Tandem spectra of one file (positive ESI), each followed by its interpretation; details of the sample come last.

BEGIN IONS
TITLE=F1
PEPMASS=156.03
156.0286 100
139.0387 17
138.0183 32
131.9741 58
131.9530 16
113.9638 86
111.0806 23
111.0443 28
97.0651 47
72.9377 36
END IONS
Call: Unassigned. tR 389 s.

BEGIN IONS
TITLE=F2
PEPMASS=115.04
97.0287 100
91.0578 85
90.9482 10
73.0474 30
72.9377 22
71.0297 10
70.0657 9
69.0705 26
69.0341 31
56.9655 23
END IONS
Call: Low-mass fragments fit 97.0287 C5H5O2+, 69.0341 C4H5O+. tR 386 s.

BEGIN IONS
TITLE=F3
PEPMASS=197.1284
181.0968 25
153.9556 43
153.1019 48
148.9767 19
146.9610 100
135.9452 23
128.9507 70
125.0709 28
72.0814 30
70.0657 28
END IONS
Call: Low-mass fragments fit 72.0814 C4H10N+, 70.0657 C4H8N+. Commonly read as 70.0657 (proline immonium), though other structures fit. tR 386 s.

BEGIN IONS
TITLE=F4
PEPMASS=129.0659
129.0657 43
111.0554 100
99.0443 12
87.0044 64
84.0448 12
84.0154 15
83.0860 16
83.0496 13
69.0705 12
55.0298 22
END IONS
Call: Low-mass fragments fit 111.0554 C5H7N2O+, 99.0443 C5H7O2+, 84.0448 C4H6NO+, 83.0496 C5H7O+, 55.0298 C2H3N2+. tR 399 s.

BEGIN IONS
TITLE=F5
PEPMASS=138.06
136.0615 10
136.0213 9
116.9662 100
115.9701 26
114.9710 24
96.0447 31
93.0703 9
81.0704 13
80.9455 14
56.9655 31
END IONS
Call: Not annotated. tR 406 s.

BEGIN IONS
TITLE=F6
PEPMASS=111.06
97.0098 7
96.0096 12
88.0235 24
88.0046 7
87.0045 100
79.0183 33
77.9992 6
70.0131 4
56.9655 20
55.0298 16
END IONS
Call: Unassigned. tR 386 s.

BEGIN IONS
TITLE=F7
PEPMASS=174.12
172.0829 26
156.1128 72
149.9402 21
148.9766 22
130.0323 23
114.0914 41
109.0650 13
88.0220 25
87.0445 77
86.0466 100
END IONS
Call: Unassigned. tR 396 s.

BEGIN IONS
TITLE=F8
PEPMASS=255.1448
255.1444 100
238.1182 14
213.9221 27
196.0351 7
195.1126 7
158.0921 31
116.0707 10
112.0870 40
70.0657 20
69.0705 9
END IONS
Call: Low-mass fragments fit 158.0921 C6H12N3O2+, 116.0707 C5H10NO2+, 112.0870 C5H10N3+, 70.0657 C4H8N+. Commonly read as 70.0657 (proline immonium), though other structures fit. tR 416 s.

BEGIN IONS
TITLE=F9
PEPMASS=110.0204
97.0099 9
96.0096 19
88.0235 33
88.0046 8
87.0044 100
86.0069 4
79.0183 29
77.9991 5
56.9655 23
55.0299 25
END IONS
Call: No confident match or formula. tR 397 s.

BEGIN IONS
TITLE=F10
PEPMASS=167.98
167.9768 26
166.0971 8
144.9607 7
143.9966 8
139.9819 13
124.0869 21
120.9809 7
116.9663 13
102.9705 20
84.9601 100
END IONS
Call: Unknown. tR 407 s.

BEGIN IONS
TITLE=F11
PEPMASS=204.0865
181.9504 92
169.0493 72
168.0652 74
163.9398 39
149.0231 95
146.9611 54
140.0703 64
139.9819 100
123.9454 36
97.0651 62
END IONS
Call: Low-mass fragments fit 97.0651 C6H9O+. tR 404 s.

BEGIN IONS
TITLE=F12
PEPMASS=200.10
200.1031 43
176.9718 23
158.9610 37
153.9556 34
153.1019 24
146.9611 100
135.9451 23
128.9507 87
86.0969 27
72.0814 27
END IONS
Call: Low-mass fragments fit 72.0814 C4H10N+. tR 384 s.

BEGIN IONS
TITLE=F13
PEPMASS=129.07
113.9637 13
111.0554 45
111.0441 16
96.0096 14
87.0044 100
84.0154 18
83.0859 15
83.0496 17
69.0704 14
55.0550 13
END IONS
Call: Low-mass fragments fit 55.0550 C4H7+. tR 412 s.

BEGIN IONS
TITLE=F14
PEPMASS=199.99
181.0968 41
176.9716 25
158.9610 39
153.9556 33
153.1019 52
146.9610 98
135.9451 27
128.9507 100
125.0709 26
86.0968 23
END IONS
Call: Reads as inorganic or metal-containing ion. tR 387 s.

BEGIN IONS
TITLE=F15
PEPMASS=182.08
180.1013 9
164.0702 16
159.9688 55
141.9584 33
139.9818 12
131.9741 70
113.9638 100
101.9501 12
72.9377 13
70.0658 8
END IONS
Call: Low-mass fragments fit 70.0658 C4H8N+. tR 398 s.

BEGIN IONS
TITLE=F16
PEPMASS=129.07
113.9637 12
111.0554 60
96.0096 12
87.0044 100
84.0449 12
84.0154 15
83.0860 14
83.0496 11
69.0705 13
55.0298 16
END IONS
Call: No confident match or formula. tR 386 s.

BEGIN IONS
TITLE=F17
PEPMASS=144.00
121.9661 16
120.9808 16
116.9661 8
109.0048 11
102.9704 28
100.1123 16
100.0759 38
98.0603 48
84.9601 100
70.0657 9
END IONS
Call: Unknown. tR 407 s.

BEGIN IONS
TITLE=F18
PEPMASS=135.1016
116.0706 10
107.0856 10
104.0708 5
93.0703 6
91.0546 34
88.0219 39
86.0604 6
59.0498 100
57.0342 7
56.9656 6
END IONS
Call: Low-mass fragments fit 104.0708 C4H10NO2+, 59.0498 C3H7O+. tR 404 s.

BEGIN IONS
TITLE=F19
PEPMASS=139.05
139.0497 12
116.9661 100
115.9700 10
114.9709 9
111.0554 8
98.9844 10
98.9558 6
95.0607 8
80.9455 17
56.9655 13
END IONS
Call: Low-mass fragments fit 111.0554 C5H7N2O+, 95.0607 C5H7N2+. tR 416 s.

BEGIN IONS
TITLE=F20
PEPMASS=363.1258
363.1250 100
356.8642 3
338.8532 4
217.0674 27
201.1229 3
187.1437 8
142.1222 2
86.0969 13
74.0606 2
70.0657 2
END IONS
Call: Low-mass fragments fit 86.0969 C5H12N+, 74.0606 C3H8NO+, 70.0657 C4H8N+. Commonly read as 86.0969 (leucine or isoleucine immonium), though other structures fit. tR 402 s.

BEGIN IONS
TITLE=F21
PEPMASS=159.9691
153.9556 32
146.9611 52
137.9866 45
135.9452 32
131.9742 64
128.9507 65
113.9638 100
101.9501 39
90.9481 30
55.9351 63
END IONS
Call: Unassigned. tR 384 s.

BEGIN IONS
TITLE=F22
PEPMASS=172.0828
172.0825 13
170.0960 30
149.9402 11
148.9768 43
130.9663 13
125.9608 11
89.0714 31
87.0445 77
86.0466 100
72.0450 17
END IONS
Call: Low-mass fragments fit 89.0714 C3H9N2O+. tR 391 s.

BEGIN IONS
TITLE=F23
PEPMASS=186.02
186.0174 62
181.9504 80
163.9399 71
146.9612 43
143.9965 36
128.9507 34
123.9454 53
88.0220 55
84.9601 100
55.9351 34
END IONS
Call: Reads as inorganic or metal-containing ion. tR 408 s.

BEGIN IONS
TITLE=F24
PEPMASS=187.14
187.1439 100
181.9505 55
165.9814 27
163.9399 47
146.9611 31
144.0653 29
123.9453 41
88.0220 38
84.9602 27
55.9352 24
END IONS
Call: Not annotated. tR 410 s.

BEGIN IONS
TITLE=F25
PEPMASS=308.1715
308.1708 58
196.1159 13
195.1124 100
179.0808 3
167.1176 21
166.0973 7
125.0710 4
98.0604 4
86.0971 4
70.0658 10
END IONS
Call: Low-mass fragments fit 166.0973 C8H12N3O+, 70.0658 C4H8N+. tR 401 s.

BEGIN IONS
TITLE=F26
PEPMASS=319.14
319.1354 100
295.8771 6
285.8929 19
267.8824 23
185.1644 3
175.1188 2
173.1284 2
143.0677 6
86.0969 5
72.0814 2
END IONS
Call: Low-mass fragments fit 86.0969 C5H12N+, 72.0814 C4H10N+. Commonly read as 86.0969 (leucine or isoleucine immonium), though other structures fit. tR 392 s.

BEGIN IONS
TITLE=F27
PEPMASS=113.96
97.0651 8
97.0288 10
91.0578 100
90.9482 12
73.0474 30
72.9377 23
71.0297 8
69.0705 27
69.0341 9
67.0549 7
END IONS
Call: Unknown. tR 409 s.

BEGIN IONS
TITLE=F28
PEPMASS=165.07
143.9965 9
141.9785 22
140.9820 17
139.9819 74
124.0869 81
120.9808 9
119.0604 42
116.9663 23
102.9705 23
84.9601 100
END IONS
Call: Unassigned. tR 413 s.

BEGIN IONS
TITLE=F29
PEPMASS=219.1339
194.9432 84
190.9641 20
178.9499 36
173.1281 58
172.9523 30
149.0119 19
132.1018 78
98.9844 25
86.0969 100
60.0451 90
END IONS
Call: Low-mass fragments fit 86.0969 C5H12N+, 60.0451 C2H6NO+. Commonly read as 86.0969 (leucine or isoleucine immonium), though other structures fit. tR 412 s.

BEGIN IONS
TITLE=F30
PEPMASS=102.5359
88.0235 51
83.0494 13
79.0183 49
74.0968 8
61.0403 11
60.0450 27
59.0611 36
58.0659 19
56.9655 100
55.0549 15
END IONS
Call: Not annotated. tR 418 s.

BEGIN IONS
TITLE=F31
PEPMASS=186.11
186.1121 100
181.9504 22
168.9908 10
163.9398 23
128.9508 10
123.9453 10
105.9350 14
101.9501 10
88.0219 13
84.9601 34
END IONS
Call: Not annotated. tR 395 s.

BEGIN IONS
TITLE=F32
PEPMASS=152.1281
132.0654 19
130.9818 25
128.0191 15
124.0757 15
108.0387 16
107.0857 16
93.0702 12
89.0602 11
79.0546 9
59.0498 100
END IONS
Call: Unassigned. tR 404 s.

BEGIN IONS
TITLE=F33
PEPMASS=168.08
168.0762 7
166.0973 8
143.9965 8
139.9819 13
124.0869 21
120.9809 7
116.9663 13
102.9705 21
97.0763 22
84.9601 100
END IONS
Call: Unknown. tR 416 s.

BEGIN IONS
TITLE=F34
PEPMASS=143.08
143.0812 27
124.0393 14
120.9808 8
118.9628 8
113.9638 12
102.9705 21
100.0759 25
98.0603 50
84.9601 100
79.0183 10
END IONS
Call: Low-mass fragments fit 100.0759 C5H10NO+, 98.0603 C5H8NO+. tR 394 s.

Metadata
Species: Nostoc punctiforme
Mass spectrometer: Q Exactive
Preparation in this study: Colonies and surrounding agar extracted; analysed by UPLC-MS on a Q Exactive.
Run details: strain: ATCC 29133 (PCC 73102); genotype: wild type; extract: colony and surrounding agar; medium: BG110 agar (no nitrogen)
Data set: Nostoc punctiforme ATCC 29133
Accession: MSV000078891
